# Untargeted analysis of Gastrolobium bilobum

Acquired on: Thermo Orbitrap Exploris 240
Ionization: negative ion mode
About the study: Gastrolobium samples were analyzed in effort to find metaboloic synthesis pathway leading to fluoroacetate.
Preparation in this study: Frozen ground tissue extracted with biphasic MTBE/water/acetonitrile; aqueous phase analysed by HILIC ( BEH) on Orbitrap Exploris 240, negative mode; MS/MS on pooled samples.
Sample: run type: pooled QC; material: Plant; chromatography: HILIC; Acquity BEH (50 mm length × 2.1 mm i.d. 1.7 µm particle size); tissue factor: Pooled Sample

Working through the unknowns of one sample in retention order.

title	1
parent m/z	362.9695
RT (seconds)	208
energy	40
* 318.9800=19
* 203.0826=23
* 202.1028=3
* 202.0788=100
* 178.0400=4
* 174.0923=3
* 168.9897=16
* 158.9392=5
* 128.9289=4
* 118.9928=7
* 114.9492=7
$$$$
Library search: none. Formula candidates: C16H12BrO3S-, score 0.09. Neutral losses: CO2 to 318.9800.

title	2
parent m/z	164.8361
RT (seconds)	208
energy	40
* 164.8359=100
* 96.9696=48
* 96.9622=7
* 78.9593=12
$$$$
Likely inorganic or metal-containing ion. (p = 0.80)

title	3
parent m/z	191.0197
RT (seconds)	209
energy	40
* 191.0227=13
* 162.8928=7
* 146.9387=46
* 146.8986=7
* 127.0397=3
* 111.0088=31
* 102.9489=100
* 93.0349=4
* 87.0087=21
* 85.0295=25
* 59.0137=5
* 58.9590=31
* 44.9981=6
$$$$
Ion formula C6H7O7-; adduct and structure open. The spectrum may be mixed.

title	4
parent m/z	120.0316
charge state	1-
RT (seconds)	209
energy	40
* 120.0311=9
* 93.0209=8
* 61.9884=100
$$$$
Tentative composition C4H2N5-. A better scan would help confirm this. Much of the strong signal is not assigned to this ion.

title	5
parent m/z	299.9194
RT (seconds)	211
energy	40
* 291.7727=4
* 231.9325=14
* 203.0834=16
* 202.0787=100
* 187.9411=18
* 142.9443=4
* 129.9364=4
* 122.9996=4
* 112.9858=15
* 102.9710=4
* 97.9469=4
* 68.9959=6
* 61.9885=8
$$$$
Likely inorganic or metal-containing ion. (p = 0.80)

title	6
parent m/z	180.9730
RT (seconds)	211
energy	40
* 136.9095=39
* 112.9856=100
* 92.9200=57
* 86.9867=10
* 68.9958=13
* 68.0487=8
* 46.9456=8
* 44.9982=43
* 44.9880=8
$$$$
Likely inorganic or metal-containing ion. (p = 0.80)

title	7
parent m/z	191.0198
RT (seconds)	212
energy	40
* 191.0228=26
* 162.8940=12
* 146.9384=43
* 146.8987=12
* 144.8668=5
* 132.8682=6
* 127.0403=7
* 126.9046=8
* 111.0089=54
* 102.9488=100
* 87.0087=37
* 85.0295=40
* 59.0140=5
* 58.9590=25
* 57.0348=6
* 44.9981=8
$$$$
[M-H]- of C6H8O7; best candidate, uncertain: Citric acid, O=C(O)CC(O)(CC(=O)O)C(=O)O. The spectrum may be mixed.

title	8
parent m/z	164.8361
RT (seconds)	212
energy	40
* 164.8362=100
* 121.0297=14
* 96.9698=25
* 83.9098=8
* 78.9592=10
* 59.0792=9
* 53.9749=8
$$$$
Likely inorganic or metal-containing ion. (p = 0.65)

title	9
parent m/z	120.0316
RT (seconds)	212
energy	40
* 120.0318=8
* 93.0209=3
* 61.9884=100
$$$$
Tentative composition C4H2N5-. A better scan would help confirm this. Much of the strong signal is not assigned to this ion.

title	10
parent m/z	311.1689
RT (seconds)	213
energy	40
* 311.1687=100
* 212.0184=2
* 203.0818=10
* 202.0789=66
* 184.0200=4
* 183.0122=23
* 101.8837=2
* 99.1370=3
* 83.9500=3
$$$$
Tentative composition C17H27O3S-.

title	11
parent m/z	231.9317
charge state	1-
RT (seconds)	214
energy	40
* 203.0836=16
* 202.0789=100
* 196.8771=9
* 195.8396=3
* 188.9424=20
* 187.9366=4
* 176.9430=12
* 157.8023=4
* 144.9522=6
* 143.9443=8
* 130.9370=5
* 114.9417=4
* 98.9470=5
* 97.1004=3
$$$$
Likely inorganic or metal-containing ion. (p = 0.80)

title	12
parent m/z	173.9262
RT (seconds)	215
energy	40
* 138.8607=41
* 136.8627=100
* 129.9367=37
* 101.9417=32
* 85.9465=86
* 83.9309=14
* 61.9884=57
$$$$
Likely inorganic or metal-containing ion. (p = 0.80) The spectrum may be mixed.

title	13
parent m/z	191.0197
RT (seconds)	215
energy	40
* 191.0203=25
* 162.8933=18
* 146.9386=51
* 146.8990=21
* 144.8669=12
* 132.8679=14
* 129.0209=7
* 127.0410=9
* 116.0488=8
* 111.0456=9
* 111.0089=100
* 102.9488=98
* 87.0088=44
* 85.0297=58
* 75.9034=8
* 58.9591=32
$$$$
Ion formula C6H7O7-; adduct and structure open. A better scan would help confirm this. The spectrum may be mixed.

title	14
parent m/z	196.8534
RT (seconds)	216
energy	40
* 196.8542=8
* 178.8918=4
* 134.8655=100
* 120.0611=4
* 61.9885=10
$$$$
Likely inorganic or metal-containing ion. (p = 0.65)

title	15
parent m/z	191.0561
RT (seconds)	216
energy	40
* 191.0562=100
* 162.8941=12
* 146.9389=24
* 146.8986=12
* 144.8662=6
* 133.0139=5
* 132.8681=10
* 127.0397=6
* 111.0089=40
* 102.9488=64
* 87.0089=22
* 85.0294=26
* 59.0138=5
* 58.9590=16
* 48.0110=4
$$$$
Ion formula C7H11O6-; adduct and structure open. The spectrum may be mixed.

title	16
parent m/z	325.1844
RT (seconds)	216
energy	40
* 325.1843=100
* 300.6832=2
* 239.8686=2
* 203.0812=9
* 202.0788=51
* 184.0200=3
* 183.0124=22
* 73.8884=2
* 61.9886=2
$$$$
Tentative composition C18H29O3S-.
